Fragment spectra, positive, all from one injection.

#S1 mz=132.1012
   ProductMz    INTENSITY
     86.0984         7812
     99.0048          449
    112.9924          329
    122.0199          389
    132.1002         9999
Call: Ion formula C6H14NO2+; adduct and structure open. It comes off at 6.5 min.

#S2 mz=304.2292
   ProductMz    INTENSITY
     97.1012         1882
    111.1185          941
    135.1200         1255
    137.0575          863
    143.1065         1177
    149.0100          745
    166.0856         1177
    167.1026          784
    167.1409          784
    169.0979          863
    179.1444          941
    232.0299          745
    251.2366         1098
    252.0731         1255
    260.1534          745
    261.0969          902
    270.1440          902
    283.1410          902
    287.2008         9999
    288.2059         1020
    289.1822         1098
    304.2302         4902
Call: Mass differences fit NH3 to 287.2008. Low-mass fragments fit 97.1012 C7H13+. Tentative formulas, best first: C16H34NO2S+ (score 0.11, explains 34%). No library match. It comes off at 6.2 min.

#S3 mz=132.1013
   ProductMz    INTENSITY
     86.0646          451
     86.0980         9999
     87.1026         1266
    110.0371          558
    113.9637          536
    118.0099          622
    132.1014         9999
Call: Ion formula C6H14NO2+; adduct and structure open. This scan alone may not settle the call. It comes off at 5.9 min.

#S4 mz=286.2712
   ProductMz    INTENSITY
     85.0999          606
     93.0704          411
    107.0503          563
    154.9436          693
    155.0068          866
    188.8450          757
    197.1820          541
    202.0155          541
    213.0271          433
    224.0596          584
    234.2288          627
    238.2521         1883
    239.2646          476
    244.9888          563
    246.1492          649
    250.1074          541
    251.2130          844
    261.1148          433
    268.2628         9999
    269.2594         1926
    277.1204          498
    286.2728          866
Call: C17H36NO2+; most likely C17H35NO2 as [M+H]+. No structure assigned. This scan alone may not settle the call. (p = 0.81). It comes off at 6.5 min.
Fragment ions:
- 286.2728: C17H36NO2+ (precursor)
- 268.2628: C17H34NO+ (loss of H2O)
- 238.2521: C16H32N+ (loss of CH4O2)
- 93.0704: C7H9+ (loss of C10H27NO2)
- 85.0999: C6H13+

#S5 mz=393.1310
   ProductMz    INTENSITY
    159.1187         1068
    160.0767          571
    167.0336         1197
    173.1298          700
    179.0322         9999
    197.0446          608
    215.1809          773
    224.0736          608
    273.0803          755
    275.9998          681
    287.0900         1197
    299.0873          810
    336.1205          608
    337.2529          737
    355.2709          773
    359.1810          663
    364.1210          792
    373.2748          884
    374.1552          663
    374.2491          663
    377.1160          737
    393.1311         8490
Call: Best ion formula, uncertain: C23H21O6+. (p = 0.65). It comes off at 6.2 min.
Chance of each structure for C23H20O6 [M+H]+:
- COc1cc(O)c(Cc2cccc(O)c2O)c(O)c1C(=O)C=Cc1ccccc1 0.22
- COc1cc(O)c(Cc2ccccc2O)c(O)c1C(=O)C=Cc1ccc(O)cc1 0.20
- COc1cc(O)c(Cc2c(O)cccc2O)c(O)c1C(=O)C=Cc1ccccc1 0.04
- none of these 0.54
Fragment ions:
- 393.1311: C23H21O6+ (precursor)
- 287.0900: C16H15O5+ (loss of C7H6O)
- 197.0446: C9H9O5+ (loss of C14H12O)
- 179.0322: C9H7O4+
- 167.0336: C8H7O4+

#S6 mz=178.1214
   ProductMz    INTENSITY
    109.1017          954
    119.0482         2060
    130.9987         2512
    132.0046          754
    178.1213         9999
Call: Best ion formula, uncertain: C11H16NO+. It comes off at 6.2 min.

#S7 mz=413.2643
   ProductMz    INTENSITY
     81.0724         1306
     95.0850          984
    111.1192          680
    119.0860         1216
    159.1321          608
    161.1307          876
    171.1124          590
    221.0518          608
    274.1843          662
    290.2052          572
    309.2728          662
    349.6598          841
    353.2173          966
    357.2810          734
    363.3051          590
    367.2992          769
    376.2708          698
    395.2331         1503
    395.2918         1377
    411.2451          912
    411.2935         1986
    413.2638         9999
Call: Best ion formula, uncertain: C24H38NaO4+. This scan alone may not settle the call. It comes off at 6.2 min.

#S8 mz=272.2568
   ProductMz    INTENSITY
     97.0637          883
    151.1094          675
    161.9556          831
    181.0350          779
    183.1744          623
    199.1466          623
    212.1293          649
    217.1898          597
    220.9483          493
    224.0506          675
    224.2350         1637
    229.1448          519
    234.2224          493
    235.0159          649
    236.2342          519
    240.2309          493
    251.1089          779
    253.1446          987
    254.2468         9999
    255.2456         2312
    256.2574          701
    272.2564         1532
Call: C16H34NO2+; most likely C16H33NO2 as [M+H]+. No structure assigned. This scan alone may not settle the call. (p = 0.92). It comes off at 6.0 min.
Fragment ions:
- 272.2564: C16H34NO2+ (precursor)
- 254.2468: C16H32NO+ (loss of H2O)
- 240.2309: C15H30NO+ (loss of CH4O)
- 236.2342: C16H30N+ (loss of 2 H2O)
- 224.2350: C15H30N+ (loss of CH4O2)
- 183.1744: C12H23O+ (loss of C4H11NO)
- 97.0637: C6H9O+ (loss of C10H25NO)

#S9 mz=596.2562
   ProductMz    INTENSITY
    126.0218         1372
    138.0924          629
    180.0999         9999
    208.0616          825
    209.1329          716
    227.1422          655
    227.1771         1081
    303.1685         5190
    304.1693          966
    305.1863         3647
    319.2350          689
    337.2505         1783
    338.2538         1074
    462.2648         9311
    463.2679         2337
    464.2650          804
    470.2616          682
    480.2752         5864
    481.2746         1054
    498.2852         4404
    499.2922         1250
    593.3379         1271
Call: C26H46NO10S2+; most likely C26H45NO10S2 as [M+H]+. No structure assigned. Class: Steroids and steroid derivatives. (p = 0.83). It comes off at 6.0 min.
Fragment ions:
- 498.2852: C26H44NO6S+ (loss of H2O4S)
- 481.2746: C26H41O8+ (loss of H5NO2S2)
- 338.2538: C16H36NO6+
- 337.2505: C24H33O+
- 305.1863: C22H25O+
- 227.1771: C17H23+
- 227.1422: C16H19O+
- 209.1329: C16H17+
- 208.0616: C7H14NO4S+
- 180.0999: C10H14NO2+
- 126.0218: C2H8NO3S+

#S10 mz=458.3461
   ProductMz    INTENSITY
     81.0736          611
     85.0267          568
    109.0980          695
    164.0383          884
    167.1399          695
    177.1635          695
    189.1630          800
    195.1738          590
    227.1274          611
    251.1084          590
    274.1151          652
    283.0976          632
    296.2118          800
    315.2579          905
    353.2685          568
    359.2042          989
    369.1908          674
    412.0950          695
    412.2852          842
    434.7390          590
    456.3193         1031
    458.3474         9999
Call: Best ion formula, uncertain: C25H48NO6+. This scan alone may not settle the call. It comes off at 6.3 min.

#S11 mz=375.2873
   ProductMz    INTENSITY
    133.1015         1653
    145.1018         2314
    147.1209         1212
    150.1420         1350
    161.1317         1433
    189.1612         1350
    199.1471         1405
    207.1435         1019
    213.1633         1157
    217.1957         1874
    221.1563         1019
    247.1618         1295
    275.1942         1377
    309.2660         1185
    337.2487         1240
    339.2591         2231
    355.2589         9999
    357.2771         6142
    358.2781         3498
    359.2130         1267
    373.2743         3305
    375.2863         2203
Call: Best ion formula, uncertain: C24H39O3+. Some main peaks are unassigned, so the spectrum may be mixed. It comes off at 6.2 min.

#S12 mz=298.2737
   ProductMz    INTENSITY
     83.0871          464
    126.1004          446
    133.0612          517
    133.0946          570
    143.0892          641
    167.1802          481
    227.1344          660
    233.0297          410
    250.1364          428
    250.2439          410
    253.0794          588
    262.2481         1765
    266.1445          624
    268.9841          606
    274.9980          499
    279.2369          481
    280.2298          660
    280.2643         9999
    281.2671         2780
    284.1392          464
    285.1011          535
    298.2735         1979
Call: C18H36NO2+; most likely C18H35NO2 as [M+H]+. No structure assigned. (p = 0.79). It comes off at 6.3 min.
Chance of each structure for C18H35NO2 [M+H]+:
- Cassine, CC(=O)CCCCCCCCCCC1CCC(O)C(C)N1 0.21
- 3-dehydrosphingosine, CCCCCCCCCCCCCC=CC(=O)C(N)CO 0.05
- none of these 0.74
Fragment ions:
- 298.2735: C18H36NO2+ (precursor)
- 280.2643: C18H34NO+ (loss of H2O)

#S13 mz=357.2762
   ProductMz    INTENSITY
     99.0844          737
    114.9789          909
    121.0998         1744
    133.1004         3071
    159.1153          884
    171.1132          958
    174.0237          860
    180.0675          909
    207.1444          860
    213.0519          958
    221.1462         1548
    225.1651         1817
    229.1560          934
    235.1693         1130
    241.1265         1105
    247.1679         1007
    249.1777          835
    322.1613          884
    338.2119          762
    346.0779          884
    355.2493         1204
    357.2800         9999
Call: Best ion formula, uncertain: C24H37O2+. It comes off at 6.1 min.

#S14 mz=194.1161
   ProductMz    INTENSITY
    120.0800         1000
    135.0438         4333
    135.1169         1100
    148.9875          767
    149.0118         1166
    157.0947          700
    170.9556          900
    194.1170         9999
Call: C11H16NO2+; most likely C11H15NO2 as [M+H]+. No structure assigned. (p = 0.74). It comes off at 6.5 min.
Fragment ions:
- 194.1170: C11H16NO2+ (precursor)
- 135.1169: C10H15+ (loss of CHNO2)
- 135.0438: C8H7O2+ (loss of C3H9N)
- 120.0800: C8H10N+ (loss of C3H6O2)

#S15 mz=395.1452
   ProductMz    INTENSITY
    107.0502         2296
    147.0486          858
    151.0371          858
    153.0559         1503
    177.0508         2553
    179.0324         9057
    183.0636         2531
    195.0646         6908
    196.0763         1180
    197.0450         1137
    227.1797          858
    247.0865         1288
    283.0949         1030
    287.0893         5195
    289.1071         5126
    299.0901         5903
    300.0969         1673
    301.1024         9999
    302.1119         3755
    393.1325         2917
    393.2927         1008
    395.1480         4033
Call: Ion formula C23H23O6+; adduct and structure open. Class: Diarylheptanoids. (p = 1.00). It comes off at 6.4 min.
Fragment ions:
- 395.1480: C23H23O6+ (precursor)
- 299.0901: C17H15O5+ (loss of C6H8O)
- 289.1071: C16H17O5+ (loss of C7H6O)
- 287.0893: C16H15O5+ (loss of C7H8O)
- 283.0949: C17H15O4+ (loss of C6H8O2)
- 197.0450: C9H9O5+ (loss of C14H14O)
- 195.0646: C10H11O4+
- 183.0636: C9H11O4+
- 179.0324: C9H7O4+
- 151.0371: C8H7O3+

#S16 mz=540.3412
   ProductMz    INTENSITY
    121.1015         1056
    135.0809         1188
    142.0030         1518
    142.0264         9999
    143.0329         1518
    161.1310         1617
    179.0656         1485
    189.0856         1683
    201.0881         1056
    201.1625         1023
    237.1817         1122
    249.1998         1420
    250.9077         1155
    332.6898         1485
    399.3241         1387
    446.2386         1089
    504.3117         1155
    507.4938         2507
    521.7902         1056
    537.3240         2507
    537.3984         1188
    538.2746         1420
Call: Mass differences fit C2H8NO4P to 399.3241. Low-mass fragments fit 135.0809 C9H11O+, 121.1015 C9H13+. No formula scored well. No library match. It comes off at 6.2 min.

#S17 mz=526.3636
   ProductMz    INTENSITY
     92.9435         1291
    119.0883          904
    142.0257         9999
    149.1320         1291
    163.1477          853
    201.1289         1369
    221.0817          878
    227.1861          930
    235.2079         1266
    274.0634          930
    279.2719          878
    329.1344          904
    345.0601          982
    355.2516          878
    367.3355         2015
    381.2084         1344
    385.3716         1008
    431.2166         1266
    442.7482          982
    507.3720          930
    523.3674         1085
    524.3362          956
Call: Best ion formula, uncertain: C29H53NO5P+. This scan alone may not settle the call. (p = 0.69). It comes off at 6.4 min.
Chance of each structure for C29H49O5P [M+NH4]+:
- COP(=O)(O)C(=O)OC1CCC2(C)C(=CCC3C2CCC2(C)C(C(C)CCCC(C)C)CCC32)C1 0.13
- none of these 0.87
Fragment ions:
- 367.3355: C27H43+ (loss of C2H10NO5P)
- 163.1477: C12H19+
- 149.1320: C11H17+
- 142.0257: C2H9NO4P+

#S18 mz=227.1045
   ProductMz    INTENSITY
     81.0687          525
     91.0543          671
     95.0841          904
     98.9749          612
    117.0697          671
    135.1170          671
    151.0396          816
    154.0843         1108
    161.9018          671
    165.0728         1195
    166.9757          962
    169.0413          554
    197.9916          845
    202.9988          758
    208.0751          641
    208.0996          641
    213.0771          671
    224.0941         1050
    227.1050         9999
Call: Best ion formula, uncertain: C15H15O2+. This scan alone may not settle the call. It comes off at 6.3 min.

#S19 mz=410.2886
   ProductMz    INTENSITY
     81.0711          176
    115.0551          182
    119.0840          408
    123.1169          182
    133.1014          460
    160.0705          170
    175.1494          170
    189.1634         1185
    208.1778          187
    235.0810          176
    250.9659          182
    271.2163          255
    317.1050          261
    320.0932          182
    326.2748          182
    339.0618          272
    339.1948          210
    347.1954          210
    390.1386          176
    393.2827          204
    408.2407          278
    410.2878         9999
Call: Best ion formula, uncertain: C23H40NO5+. It comes off at 6.1 min.

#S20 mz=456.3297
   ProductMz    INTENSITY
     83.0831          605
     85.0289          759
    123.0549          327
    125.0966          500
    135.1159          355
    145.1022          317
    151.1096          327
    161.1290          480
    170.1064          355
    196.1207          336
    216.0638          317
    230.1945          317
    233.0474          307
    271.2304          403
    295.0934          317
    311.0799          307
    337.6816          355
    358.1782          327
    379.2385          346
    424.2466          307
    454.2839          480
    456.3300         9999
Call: Best ion formula, uncertain: C25H46NO6+. This scan alone may not settle the call. It comes off at 6.0 min.

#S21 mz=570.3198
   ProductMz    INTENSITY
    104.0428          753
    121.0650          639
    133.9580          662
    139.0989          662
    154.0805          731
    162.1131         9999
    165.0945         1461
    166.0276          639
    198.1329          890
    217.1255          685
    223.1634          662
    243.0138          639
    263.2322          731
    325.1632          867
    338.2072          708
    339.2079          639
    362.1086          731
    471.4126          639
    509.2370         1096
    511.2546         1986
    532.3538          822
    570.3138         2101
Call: Low-mass fragments fit 121.0650 C8H9O+. No formula scored well. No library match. It comes off at 6.4 min.

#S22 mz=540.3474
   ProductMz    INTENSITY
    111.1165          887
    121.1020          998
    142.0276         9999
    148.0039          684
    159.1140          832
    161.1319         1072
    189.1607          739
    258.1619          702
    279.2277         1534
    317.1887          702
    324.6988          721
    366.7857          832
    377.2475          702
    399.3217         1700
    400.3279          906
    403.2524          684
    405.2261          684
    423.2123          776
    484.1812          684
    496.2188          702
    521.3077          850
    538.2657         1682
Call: Low-mass fragments fit 161.1319 C12H17+, 121.1020 C9H13+, 111.1165 C8H15+. No formula scored well. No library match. It comes off at 6.2 min.

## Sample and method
Sample origin: Mus musculus
MS platform: maXis
Preparation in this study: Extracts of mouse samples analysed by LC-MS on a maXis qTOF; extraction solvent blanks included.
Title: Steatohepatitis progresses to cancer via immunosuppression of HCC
Tags: HCC, NAFLD, NASH
